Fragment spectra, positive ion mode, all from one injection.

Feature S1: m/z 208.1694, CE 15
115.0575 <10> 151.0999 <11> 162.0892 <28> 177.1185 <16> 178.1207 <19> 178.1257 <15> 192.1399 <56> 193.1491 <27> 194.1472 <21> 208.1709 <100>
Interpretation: Composition C13H22NO+; not identified further. A better scan would help confirm this. Eluted at 7.1 min.

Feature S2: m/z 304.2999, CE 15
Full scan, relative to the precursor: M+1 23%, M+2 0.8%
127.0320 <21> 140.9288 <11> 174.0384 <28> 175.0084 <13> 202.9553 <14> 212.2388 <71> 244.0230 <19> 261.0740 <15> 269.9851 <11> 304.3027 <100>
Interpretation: [M]+ of C21H38N; a weak lead is Benzododecinium, CCCCCCCCCCCC[N+](C)(C)Cc1ccccc1 or something close to it. Eluted at 7.2 min.

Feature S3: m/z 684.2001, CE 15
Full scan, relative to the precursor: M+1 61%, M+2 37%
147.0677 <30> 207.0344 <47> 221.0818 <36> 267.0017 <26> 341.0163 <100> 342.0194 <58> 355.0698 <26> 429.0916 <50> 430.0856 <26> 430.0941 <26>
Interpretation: Reads as siloxane background ion. Eluted at 7.3 min.

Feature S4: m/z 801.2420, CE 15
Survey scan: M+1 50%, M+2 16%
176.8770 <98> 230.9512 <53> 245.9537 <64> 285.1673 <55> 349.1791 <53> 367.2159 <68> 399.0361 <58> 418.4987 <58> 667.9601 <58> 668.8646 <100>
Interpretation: Best ion formula, uncertain: C35H45O21+. Much of the strong signal is not assigned to this ion. Eluted at 7.4 min.

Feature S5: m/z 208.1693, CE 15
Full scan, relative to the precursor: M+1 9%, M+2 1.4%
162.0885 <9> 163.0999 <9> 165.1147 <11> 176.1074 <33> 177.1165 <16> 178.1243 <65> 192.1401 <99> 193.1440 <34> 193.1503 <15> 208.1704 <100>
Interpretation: Best ion formula, uncertain: C13H22NO+. A better scan would help confirm this. Eluted at 7.6 min.

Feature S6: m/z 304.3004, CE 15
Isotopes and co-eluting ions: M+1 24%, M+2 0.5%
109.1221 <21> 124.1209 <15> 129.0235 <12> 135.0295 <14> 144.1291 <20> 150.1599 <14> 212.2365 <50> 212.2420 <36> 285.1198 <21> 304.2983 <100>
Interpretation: Composition C21H38N+; not identified further. A better scan would help confirm this. Much of the strong signal is not assigned to this ion. Eluted at 7.7 min.

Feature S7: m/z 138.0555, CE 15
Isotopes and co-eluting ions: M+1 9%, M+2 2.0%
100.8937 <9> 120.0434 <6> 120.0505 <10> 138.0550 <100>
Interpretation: Composition C7H8NO2+; not identified further. A better scan would help confirm this. Eluted at 7.8 min.

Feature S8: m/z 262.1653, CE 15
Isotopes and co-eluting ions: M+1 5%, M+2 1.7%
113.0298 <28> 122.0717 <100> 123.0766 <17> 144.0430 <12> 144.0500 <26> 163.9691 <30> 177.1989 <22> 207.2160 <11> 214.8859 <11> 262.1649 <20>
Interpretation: No confident match or formula. Eluted at 7.9 min.

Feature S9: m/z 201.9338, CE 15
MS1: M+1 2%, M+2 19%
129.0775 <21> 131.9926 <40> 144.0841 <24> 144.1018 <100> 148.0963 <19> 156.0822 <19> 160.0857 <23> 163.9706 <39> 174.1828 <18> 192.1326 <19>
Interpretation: No confident match or formula. Eluted at 8.0 min.

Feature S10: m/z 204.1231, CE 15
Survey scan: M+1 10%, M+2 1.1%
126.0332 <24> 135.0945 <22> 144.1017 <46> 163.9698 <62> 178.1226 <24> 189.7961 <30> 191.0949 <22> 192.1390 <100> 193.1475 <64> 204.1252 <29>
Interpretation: Best ion formula, uncertain: C9H18NO4+. A better scan would help confirm this. Much of the strong signal is not assigned to this ion. Eluted at 8.0 min.

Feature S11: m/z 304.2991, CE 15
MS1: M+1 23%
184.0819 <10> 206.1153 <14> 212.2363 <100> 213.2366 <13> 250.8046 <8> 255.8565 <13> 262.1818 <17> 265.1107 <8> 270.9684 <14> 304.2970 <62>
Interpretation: [M]+ of C21H38N; a weak lead is Benzododecinium, CCCCCCCCCCCC[N+](C)(C)Cc1ccccc1 or something close to it. Eluted at 8.0 min.
Peaks: m/z 212.2363 C14H30N+ (C7H8 lost); m/z 304.2970 C21H38N+ (precursor)
Ranked candidates for C21H38N [M]+: Benzododecinium, CCCCCCCCCCCC[N+](C)(C)Cc1ccccc1 0.57; something else 0.43

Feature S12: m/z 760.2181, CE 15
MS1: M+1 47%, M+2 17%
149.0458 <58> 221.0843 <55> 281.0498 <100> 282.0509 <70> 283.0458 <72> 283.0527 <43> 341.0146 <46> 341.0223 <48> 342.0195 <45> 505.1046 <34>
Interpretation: Reads as siloxane background ion. Eluted at 8.0 min.

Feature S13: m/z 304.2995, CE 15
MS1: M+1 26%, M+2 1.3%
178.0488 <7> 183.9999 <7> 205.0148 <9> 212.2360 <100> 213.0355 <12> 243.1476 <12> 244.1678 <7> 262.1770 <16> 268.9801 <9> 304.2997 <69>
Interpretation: Best ion formula, uncertain: C21H38N+. Eluted at 8.3 min.

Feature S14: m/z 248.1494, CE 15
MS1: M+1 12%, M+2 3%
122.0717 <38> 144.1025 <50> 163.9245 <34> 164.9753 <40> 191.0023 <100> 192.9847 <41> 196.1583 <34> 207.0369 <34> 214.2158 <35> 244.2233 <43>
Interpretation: Best ion formula, uncertain: C11H22NO5+. A better scan would help confirm this. Much of the strong signal is not assigned to this ion. Eluted at 8.3 min.

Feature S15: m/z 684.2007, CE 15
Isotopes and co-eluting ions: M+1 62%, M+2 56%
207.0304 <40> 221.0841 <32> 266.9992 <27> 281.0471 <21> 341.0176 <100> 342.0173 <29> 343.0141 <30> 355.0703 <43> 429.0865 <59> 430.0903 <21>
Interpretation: Reads as siloxane background ion. A better scan would help confirm this. Eluted at 8.4 min.

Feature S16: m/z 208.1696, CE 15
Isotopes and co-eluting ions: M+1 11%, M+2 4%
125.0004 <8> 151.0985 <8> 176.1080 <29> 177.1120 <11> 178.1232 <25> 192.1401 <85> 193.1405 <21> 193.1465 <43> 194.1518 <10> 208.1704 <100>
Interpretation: Best ion formula, uncertain: C13H22NO+. A better scan would help confirm this. Eluted at 8.6 min.

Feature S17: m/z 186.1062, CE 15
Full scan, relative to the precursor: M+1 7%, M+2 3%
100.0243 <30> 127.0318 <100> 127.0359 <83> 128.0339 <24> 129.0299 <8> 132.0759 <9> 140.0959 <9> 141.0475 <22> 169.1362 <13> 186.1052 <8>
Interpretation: Best ion formula, uncertain: C8H16N3S+. A better scan would help confirm this. Much of the strong signal is not assigned to this ion. Eluted at 8.8 min.

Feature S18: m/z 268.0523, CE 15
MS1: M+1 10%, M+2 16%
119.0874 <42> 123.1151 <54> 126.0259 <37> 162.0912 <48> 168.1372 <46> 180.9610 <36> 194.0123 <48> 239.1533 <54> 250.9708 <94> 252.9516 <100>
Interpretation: Best ion formula, uncertain: C9H15KN3O2S+. Another ion of the same compound would help confirm this. Much of the strong signal is not assigned to this ion. Eluted at 8.8 min.

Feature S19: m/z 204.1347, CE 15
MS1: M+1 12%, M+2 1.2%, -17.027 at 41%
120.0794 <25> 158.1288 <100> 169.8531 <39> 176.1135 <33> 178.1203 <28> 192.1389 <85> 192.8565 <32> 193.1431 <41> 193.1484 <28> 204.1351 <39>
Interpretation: Composition C8H18N3O3+; not identified further. A better scan would help confirm this. Much of the strong signal is not assigned to this ion. Eluted at 8.8 min.

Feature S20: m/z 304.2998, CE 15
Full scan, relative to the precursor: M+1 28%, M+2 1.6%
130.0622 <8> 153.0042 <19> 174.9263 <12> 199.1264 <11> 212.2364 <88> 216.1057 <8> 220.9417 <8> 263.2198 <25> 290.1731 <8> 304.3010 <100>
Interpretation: [M]+ of C21H38N; a weak lead is Benzododecinium, CCCCCCCCCCCC[N+](C)(C)Cc1ccccc1 or something close to it. Eluted at 8.8 min.
Peaks: m/z 212.2364 C14H30N+ (C7H8 lost); m/z 304.3010 C21H38N+ (precursor)
Ranked candidates for C21H38N [M]+: Benzododecinium, CCCCCCCCCCCC[N+](C)(C)Cc1ccccc1 0.43; something else 0.57

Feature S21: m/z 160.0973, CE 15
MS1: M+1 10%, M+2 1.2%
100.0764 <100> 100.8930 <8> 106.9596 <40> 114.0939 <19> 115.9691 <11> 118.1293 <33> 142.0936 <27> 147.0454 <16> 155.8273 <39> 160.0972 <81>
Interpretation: Composition C7H14NO3+; not identified further. A better scan would help confirm this. Eluted at 8.9 min.

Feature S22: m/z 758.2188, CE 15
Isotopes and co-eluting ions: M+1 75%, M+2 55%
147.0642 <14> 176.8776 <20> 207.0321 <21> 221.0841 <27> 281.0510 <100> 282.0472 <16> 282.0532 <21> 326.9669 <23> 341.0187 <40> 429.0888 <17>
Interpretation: Reads as siloxane background ion. Eluted at 9.0 min.

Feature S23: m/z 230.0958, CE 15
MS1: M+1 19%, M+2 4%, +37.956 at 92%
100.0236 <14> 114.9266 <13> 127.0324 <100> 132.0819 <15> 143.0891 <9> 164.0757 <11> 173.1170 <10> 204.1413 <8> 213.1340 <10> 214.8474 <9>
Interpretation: Best ion formula, uncertain: C9H16N3O2S+. Class: Carboxylic acids and derivatives. A better scan would help confirm this. Eluted at 9.0 min.
Peaks: m/z 127.0324 C5H7N2S+ (C4H9NO2 lost); m/z 132.0819 C9H10N+ (H6N2O2S lost); m/z 143.0891 C8H15S+ (CHN3O2 lost)

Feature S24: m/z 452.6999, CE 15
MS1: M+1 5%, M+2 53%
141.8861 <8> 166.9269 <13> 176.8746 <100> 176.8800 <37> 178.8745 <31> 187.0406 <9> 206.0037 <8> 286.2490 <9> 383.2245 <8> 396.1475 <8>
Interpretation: Reads as inorganic or metal-containing ion. A better scan would help confirm this. Eluted at 9.1 min.

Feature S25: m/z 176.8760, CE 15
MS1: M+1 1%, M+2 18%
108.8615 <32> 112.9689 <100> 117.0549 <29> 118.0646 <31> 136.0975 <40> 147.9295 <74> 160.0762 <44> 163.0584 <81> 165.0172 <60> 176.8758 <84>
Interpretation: Not annotated. Eluted at 9.1 min.

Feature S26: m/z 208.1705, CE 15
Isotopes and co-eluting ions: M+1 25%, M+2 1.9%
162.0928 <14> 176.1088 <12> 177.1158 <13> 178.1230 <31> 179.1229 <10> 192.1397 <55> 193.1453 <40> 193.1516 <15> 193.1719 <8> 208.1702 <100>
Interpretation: Best ion formula, uncertain: C13H22NO+. Eluted at 9.2 min.
Peaks: m/z 178.1230 C11H16NO+ (C2H6 lost); m/z 192.1397 C12H18NO+ (CH4 lost); m/z 193.1453 C12H19NO+•; m/z 208.1702 C13H22NO+ (precursor)
Ranked candidates for C13H21NO [M+H]+: CC(C)(C)c1ccc(O)c(C(C)(C)C)n1 (in silico) 0.14; something else 0.86

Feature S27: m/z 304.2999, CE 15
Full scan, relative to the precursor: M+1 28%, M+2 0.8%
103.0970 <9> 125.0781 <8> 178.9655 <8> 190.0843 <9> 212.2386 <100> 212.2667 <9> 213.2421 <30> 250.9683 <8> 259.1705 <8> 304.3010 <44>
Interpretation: [M]+ of C21H38N; a weak lead is Benzododecinium, CCCCCCCCCCCC[N+](C)(C)Cc1ccccc1 or something close to it. Class: Benzene and substituted derivatives. Eluted at 9.3 min.
Peaks: m/z 212.2386 C14H30N+ (C7H8 lost); m/z 304.3010 C21H38N+ (precursor)
Ranked candidates for C21H38N [M]+: Benzododecinium, CCCCCCCCCCCC[N+](C)(C)Cc1ccccc1 0.57; something else 0.43

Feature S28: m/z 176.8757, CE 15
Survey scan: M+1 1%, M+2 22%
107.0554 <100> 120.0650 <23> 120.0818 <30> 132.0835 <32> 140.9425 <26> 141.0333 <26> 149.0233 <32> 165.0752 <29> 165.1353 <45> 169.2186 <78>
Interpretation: No annotation. Eluted at 9.4 min.

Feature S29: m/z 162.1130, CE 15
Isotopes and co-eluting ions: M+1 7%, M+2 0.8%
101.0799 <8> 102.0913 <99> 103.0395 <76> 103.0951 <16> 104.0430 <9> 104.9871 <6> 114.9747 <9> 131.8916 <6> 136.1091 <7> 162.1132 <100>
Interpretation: Composition C7H16NO3+; not identified further. A better scan would help confirm this. Eluted at 9.5 min.
Peaks: m/z 102.0913 C5H12NO+ (C2H4O2 lost); m/z 103.0395 C4H7O3+ (C3H9N lost); m/z 162.1132 C7H16NO3+ (precursor)

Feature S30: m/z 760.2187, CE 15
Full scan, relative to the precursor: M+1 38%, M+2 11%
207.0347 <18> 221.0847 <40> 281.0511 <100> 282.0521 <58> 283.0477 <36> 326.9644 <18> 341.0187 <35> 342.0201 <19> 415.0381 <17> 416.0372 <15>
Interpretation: Reads as siloxane background ion. Eluted at 9.6 min.

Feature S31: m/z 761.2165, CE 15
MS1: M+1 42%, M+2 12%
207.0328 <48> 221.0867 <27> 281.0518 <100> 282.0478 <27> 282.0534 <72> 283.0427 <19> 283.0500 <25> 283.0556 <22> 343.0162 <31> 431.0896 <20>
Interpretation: Reads as siloxane background ion. Eluted at 9.6 min.

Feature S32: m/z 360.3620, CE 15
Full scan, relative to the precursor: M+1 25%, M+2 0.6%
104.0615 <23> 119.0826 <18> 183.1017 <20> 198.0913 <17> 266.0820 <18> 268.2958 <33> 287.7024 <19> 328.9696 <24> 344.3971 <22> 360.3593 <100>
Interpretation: Composition C25H46N+; not identified further. A better scan would help confirm this. Much of the strong signal is not assigned to this ion. Eluted at 9.7 min.

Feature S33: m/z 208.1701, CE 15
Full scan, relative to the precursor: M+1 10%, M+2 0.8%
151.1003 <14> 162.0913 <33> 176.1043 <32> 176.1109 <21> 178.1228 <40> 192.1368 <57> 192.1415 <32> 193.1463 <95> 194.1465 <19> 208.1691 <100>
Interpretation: Best ion formula, uncertain: C13H22NO+. A better scan would help confirm this. Eluted at 9.8 min.

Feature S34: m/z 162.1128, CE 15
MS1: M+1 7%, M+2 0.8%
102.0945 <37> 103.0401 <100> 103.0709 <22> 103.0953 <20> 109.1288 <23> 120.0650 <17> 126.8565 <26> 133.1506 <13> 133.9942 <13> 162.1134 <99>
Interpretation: Composition C7H16NO3+; not identified further. A better scan would help confirm this. Eluted at 10.0 min.

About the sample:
MS platform: Waters SYNAPT G2-S
